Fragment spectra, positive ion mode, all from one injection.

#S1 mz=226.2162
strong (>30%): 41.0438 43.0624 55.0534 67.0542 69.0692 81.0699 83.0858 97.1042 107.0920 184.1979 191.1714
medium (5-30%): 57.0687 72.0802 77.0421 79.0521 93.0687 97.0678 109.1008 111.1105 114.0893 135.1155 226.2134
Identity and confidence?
Ion C14H28NO+, likely [M+H]+ of C14H27NO; structure open. This scan alone may not settle the call. Confidence 0.70. Observed at 7.3 min.
Peak formulas, by exact mass: 55.0534: C4H7+ | 57.0687: C4H9+ | 67.0542: C5H7+ | 69.0692: C5H9+ | 72.0802: C4H10N+ | 81.0699: C6H9+ | 83.0858: C6H11+ | 93.0687: C7H9+ | 109.1008: C8H13+

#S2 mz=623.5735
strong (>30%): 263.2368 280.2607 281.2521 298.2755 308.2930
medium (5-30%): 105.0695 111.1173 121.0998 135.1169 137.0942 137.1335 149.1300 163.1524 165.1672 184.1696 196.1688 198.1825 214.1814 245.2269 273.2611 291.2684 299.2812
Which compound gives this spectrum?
By mass alone: 137.1335 C10H17+, 135.1169 C10H15+, 111.1173 C8H15+, 105.0695 C8H9+. No formula scored well. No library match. Observed at 7.4 min.

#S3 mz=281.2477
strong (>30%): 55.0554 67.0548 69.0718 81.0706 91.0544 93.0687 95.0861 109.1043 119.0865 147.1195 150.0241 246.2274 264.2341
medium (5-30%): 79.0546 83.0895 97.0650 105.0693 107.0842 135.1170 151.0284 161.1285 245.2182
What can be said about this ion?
Composition C18H33O2+; not identified further. Observed at 7.4 min.

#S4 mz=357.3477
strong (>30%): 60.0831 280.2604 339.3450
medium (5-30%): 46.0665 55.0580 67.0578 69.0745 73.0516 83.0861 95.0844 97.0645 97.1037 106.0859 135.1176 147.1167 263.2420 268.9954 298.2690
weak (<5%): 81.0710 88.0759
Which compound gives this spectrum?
By mass alone: 147.1167 C11H15+, 135.1176 C10H15+, 106.0859 C4H12NO2+, 83.0861 C6H11+. No formula scored well. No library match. Observed at 7.4 min.

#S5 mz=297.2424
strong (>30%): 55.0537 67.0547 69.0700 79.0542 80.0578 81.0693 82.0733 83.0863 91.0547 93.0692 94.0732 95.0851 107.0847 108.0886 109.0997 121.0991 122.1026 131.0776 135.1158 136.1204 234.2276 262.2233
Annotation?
Composition C18H33O3+; not identified further. Some main peaks are unassigned, so the spectrum may be mixed. Observed at 7.3 min.

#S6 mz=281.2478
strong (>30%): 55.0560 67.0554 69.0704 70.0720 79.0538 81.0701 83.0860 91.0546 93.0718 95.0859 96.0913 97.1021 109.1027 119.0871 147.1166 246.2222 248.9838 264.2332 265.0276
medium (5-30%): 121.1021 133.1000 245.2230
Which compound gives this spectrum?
Composition C18H33O2+; not identified further. Observed at 7.4 min.

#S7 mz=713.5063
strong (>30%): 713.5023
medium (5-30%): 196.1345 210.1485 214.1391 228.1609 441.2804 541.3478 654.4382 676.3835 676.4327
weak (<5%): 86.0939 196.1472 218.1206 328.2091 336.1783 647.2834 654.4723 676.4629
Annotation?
Ion formula probably C37H69N4O9+. Observed at 7.5 min.

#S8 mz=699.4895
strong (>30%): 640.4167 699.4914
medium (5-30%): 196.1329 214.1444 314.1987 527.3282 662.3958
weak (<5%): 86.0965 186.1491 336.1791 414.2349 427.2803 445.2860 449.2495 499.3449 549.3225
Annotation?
Ion C36H67N4O9+, likely [M+NH4]+ of C36H63N3O9; structure open. Class: Peptidomimetics. Confidence 0.83. Observed at 7.3 min.
Peak formulas, by exact mass: 86.0965: C5H12N+ | 186.1491: C10H20NO2+ | 196.1329: C11H18NO2+ | 214.1444: C11H20NO3+ | 314.1987: C19H26N2O2+• | 427.2803: C22H39N2O6+ | 449.2495: C20H37N2O9+ | 640.4167: C33H58N3O9+ (loss of C3H9N) | 699.4914: C36H67N4O9+ precursor

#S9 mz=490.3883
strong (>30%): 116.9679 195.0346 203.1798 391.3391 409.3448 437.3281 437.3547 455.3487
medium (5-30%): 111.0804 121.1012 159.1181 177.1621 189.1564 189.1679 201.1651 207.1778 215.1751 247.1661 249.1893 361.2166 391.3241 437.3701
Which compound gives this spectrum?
Ion formula probably C30H52NO4+. Observed at 7.3 min.

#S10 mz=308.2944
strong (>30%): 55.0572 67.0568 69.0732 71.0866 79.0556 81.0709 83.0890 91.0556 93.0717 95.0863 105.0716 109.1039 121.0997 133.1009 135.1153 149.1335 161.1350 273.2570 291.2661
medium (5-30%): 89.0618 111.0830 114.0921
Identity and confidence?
Composition C20H38NO+; not identified further. This scan alone may not settle the call. Observed at 7.3 min.

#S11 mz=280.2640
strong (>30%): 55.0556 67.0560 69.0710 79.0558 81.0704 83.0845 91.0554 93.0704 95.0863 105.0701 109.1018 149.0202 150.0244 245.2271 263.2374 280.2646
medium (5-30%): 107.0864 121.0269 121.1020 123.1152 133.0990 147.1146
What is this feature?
Ion formula probably C18H34NO+. Confidence 0.88. Observed at 7.4 min.
Peak formulas, by exact mass: 69.0710: C5H9+ | 81.0704: C6H9+ | 83.0845: C6H11+ | 91.0554: C7H7+ | 93.0704: C7H9+ | 95.0863: C7H11+ | 105.0701: C8H9+ | 107.0864: C8H11+ | 109.1018: C8H13+ | 121.1020: C9H13+ | 245.2271: C18H29+ (loss of H2O + NH3) | 263.2374: C18H31O+ (loss of NH3) | 280.2646: C18H34NO+ precursor

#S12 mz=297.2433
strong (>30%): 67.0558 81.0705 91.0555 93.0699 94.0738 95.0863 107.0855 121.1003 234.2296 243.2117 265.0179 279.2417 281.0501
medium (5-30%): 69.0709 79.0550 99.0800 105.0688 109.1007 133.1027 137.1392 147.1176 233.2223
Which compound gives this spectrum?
Tentatively the lipid FA 18:2;O (C18H32O3, [M+H]+). Confidence 0.50. Observed at 7.5 min.
Peak formulas, by exact mass: 69.0709: C5H9+ | 79.0550: C6H7+ | 81.0705: C6H9+ | 93.0699: C7H9+ | 95.0863: C7H11+ | 99.0800: C6H11O+ | 105.0688: C8H9+ | 107.0855: C8H11+ | 109.1007: C8H13+ | 121.1003: C9H13+ | 147.1176: C11H15+ | 243.2117: C18H27+ (loss of 3 H2O)

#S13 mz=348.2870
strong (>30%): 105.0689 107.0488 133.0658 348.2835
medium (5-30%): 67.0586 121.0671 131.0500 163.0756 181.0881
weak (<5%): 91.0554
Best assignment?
Tentative formulas, best first: C22H38NO2+ (84% of fragment height). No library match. Observed at 7.4 min.

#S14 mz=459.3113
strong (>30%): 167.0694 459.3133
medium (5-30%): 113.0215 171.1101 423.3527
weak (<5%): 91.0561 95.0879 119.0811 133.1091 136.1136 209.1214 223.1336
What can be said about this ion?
Ion C28H43O5+, likely [M+H]+ of C28H42O5; structure open. This scan alone may not settle the call. Confidence 0.83. Observed at 7.5 min.
Peak formulas, by exact mass: 167.0694: C9H11O3+ | 223.1336: C13H19O3+ | 459.3133: C28H43O5+ precursor
Structure candidates for C28H42O5 [M+H]+, most likely first: C=C1CCC2C(C)(CC(O)C=C(C)C)C(O)CCC2(C)C1Cc1c(OC)oc(C)c(C)c1=O: 0.06 | candelalide C, C=C1CCC2C3(C)CCC(C(C)(C)O)OC3CCC2(C)C1Cc1c(OC)oc(C)c(C)c1=O: 0.05 | none of these: 0.89

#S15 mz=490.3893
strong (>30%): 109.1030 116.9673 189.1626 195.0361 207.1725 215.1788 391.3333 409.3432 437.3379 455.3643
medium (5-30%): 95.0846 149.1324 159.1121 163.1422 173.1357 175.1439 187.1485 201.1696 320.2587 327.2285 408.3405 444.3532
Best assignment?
Composition C30H52NO4+; not identified further. Observed at 7.3 min.

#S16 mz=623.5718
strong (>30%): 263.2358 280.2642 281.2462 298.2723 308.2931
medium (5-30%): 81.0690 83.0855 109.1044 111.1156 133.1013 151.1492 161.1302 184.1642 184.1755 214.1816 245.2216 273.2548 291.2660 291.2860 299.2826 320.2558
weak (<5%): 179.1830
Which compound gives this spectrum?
Tentative formulas, best first: C38H75N2O4+ (85% of fragment height). Assuming C38H75N2O4+: assigned ions: 308.2931 C20H38NO+, 298.2723 C18H36NO2+, 281.2462 C18H33O2+, 280.2642 C18H34NO+, 273.2548 C15H33N2O2+, 263.2358 C18H31O+, 245.2216 C13H29N2O2+, 214.1816 C12H24NO2+, 151.1492 C11H19+, 133.1013 C10H13+, 111.1156 C8H15+, 83.0855 C6H11+, 81.0690 C6H9+. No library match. Observed at 7.4 min.

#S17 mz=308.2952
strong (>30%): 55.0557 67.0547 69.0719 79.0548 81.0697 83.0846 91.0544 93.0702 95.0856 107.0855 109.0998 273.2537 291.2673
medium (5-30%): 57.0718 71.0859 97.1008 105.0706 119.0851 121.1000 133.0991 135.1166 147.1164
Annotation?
Ion C20H38NO+, likely [M+H]+ of C20H37NO; structure open. Confidence 0.85. Observed at 7.5 min.
Peak formulas, by exact mass: 67.0547: C5H7+ | 71.0859: C5H11+ | 79.0548: C6H7+ | 81.0697: C6H9+ | 83.0846: C6H11+ | 91.0544: C7H7+ | 93.0702: C7H9+ | 95.0856: C7H11+ | 97.1008: C7H13+ | 105.0706: C8H9+ | 107.0855: C8H11+ | 119.0851: C9H11+ | 121.1000: C9H13+ | 135.1166: C10H15+ | 147.1164: C11H15+ | 291.2673: C20H35O+ (loss of NH3)

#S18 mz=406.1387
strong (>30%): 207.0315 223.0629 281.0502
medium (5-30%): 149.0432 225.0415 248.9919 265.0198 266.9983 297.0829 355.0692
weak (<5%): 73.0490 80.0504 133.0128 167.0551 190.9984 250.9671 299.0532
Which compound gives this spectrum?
Likely siloxane background ion. Confidence 0.95. Observed at 7.4 min.

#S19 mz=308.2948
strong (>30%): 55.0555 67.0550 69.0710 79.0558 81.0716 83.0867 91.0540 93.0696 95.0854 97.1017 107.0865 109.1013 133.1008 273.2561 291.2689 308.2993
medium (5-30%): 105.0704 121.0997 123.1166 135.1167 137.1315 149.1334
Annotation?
Losses from the precursor: NH3 to 291.2689, H2O + NH3 to 273.2561. By mass alone: 149.1334 C11H17+, 135.1167 C10H15+, 123.1166 C9H15+, 109.1013 C8H13+, 107.0865 C8H11+, 105.0704 C8H9+, 97.1017 C7H13+, 95.0854 C7H11+, 93.0696 C7H9+, 91.0540 C7H7+, 83.0867 C6H11+, 69.0710 C5H9+, 67.0550 C5H7+. Often a marker: 91.0540 (benzyl or tropylium); isomers are possible. No formula scored well. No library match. Observed at 7.4 min.

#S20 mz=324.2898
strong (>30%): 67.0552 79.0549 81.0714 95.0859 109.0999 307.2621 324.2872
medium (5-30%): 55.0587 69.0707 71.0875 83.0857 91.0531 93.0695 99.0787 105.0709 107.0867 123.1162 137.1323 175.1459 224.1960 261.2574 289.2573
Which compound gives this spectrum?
Ion C20H38NO2+, likely [M+NH4]+ of C20H34O2; structure open. Confidence 0.82. Observed at 7.5 min.
Peak formulas, by exact mass: 67.0552: C5H7+ | 69.0707: C5H9+ | 79.0549: C6H7+ | 83.0857: C6H11+ | 91.0531: C7H7+ | 93.0695: C7H9+ | 95.0859: C7H11+ | 105.0709: C8H9+ | 107.0867: C8H11+ | 123.1162: C9H15+ | 137.1323: C10H17+ | 261.2574: C19H33+ (loss of CH5NO2) | 307.2621: C20H35O2+ (loss of NH3) | 324.2872: C20H38NO2+ precursor

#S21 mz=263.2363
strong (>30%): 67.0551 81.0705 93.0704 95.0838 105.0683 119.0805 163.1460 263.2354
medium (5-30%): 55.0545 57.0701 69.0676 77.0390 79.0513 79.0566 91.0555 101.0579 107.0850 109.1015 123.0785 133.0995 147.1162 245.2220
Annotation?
Composition C18H31O+; not identified further. This scan alone may not settle the call. Observed at 7.3 min.

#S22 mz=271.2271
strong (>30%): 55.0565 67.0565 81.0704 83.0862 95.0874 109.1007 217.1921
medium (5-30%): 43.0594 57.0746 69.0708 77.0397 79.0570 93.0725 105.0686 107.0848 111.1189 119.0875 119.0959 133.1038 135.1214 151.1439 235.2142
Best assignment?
Ion formula probably C16H31O3+. Some main peaks are unassigned, so the spectrum may be mixed. Observed at 7.5 min.

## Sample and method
Source given for the study: unidentified soil organisms
Instrument: TripleTOF 5600
Material: soil
Method: positive mode, TripleTOF 5600
Project: Nitrogen deposition soil samples
Keywords: untargeted soil metabolomics
